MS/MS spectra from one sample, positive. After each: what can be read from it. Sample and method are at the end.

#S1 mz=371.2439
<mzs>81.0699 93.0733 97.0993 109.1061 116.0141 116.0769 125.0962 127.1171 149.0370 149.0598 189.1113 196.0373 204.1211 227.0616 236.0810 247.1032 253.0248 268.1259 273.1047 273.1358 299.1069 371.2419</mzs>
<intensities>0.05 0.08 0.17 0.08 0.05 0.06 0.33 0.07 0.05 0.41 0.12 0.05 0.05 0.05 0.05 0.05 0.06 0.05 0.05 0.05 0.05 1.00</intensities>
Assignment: Tentative composition C20H35O6+. A better scan would help confirm this. RT 324 s.

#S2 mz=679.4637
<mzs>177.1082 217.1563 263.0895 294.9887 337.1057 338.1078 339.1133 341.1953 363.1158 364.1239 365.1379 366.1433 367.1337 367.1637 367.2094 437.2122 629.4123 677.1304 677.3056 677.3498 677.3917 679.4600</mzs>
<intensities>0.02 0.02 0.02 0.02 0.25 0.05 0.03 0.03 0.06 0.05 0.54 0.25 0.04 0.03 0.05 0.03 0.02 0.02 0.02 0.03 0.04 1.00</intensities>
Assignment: Tentative composition C33H68NaO12+. This ion alone may not settle the call. RT 312 s.

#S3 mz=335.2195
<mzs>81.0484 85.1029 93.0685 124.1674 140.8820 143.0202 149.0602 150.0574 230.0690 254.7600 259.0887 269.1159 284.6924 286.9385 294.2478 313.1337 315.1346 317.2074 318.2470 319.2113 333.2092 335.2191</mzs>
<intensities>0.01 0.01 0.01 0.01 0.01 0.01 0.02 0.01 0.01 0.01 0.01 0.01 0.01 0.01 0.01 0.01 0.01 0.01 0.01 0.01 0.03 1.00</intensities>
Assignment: Tentative composition C18H32NaO4+. RT 311 s.

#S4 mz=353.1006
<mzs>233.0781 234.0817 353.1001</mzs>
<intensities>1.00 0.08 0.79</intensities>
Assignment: Tentative composition C18H18NaO6+. (p = 0.59). RT 326 s.
Structure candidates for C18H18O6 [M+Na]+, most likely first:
O=C(OCCOCCOC(=O)c1ccccc1O)c1ccccc1 (in silico) 13%
other 87%
Annotated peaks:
233.0781: C11H14NaO4+ (C7H4O2 lost)
353.1001: C18H18NaO6+ (precursor)

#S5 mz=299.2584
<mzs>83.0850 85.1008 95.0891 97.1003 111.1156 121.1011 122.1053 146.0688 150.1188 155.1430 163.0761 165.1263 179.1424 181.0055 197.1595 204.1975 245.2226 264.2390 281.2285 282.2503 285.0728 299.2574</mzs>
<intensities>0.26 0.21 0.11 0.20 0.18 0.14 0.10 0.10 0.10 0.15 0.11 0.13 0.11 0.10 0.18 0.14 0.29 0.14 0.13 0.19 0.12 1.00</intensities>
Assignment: Tentative composition C18H35O3+. RT 321 s.

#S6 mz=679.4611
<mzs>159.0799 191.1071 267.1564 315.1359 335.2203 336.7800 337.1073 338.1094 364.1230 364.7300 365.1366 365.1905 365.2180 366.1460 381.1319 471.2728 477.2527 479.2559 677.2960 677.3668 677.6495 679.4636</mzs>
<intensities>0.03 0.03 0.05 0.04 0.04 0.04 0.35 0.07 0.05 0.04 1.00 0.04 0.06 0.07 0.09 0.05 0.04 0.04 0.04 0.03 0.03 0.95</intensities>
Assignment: Tentative composition C33H68NaO12+. This ion alone may not settle the call. RT 309 s.

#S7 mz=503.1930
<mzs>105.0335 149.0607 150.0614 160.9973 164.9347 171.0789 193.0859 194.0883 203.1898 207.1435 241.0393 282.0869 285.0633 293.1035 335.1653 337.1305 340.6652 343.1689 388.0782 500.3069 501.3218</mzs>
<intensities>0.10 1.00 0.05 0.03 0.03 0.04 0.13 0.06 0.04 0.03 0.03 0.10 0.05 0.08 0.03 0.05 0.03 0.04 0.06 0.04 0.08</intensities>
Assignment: Ion C26H31O10+, likely [M+H]+ of C26H30O10; structure open. A better scan would help confirm this. (p = 0.91). RT 326 s.
Structure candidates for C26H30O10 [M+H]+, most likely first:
O=C(CCC(=O)OCCOCCOC(=O)c1ccccc1)OCCOCCOC(=O)c1ccccc1 (in silico) 20%
other 80%
Annotated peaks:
105.0335: C7H5O+
149.0607: C9H9O2+
193.0859: C11H13O3+
293.1035: C15H17O6+
337.1305: C17H21O7+ (C9H10O3 lost)

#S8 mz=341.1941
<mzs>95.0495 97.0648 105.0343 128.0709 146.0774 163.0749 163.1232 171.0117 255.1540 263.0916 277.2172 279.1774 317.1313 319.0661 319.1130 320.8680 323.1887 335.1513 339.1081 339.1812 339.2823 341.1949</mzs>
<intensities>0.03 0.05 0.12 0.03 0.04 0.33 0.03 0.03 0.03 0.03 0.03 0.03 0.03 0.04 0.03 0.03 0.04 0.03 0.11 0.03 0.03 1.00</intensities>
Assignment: Tentative composition C18H29O6+. A better scan would help confirm this. (p = 0.73). RT 309 s.
Annotated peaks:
95.0495: C6H7O+
97.0648: C6H9O+
105.0343: C7H5O+
163.0749: C10H11O2+ (C8H18O4 lost)
341.1949: C18H29O6+ (precursor)

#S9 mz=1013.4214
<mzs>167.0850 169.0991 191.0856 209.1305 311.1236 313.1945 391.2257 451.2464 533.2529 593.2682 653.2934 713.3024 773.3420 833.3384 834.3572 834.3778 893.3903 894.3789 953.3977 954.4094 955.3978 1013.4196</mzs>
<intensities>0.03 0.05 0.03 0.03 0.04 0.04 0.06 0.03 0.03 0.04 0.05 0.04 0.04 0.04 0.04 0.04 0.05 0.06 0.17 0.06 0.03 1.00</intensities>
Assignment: Tentative composition C46H70NaO23+. A better scan would help confirm this. (p = 0.81). RT 314 s.
Annotated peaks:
167.0850: C13H11+
191.0856: C15H11+
593.2682: C23H45O17+
653.2934: C34H46NaO11+
834.3572: C38H58O20+•
894.3789: C40H62O22+•
953.3977: C44H66NaO21+ (C2H4O2 lost)
1013.4196: C46H70NaO23+ (precursor)

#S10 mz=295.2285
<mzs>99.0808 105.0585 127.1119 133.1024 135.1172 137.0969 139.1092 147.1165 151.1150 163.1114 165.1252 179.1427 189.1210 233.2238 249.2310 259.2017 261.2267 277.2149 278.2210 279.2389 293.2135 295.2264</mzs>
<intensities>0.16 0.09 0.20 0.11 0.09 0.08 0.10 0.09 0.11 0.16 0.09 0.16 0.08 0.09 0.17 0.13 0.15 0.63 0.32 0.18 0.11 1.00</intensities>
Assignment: Composition C18H31O3+; not identified further. A better scan would help confirm this. RT 310 s.

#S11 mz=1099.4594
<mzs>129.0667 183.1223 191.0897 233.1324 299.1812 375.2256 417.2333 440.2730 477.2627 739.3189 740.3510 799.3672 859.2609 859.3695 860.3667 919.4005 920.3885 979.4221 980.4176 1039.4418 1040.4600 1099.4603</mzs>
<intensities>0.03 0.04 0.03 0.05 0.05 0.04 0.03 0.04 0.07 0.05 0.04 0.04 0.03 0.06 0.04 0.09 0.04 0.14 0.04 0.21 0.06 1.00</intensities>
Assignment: Losses from the precursor: C2H4O2 to 1039.4418, C6H12O6 to 919.4005. RT 322 s.

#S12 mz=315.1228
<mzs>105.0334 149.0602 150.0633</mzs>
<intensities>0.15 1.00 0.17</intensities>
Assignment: Tentatively Diethylene glycol dibenzoate, O=C(OCCOCCOC(=O)c1ccccc1)c1ccccc1 (C18H18O5, [M+H]+). (p = 0.62). RT 316 s.
Structure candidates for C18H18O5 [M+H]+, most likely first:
Diethylene glycol dibenzoate, O=C(OCCOCCOC(=O)c1ccccc1)c1ccccc1 62%
other 38%
Annotated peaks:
105.0334: C7H5O+
149.0602: C9H9O2+ (C9H10O3 lost)

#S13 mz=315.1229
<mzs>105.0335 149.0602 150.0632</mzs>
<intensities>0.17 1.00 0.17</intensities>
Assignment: Tentatively Diethylene glycol dibenzoate, O=C(OCCOCCOC(=O)c1ccccc1)c1ccccc1 (C18H18O5, [M+H]+). (p = 0.62). RT 317 s.
Structure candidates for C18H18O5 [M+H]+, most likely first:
Diethylene glycol dibenzoate, O=C(OCCOCCOC(=O)c1ccccc1)c1ccccc1 62%
other 38%
Annotated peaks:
105.0335: C7H5O+
149.0602: C9H9O2+ (C9H10O3 lost)

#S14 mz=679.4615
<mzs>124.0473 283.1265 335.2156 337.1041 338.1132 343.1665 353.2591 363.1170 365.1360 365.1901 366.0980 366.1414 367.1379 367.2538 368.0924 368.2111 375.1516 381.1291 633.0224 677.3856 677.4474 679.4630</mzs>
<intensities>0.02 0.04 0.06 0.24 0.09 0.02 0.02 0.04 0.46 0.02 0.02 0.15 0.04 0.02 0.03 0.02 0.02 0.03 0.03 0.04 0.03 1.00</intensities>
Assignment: Tentative composition C33H68NaO12+. This ion alone may not settle the call. RT 311 s.

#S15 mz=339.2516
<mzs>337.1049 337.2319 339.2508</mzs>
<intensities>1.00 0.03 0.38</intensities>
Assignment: Tentative composition C18H36NaO4+. Much of the strong signal is not assigned to this ion. RT 327 s.

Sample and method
Sample origin: Homo sapiens
Instrument: maXis
Material: feces
Data set: Danone fermentation study
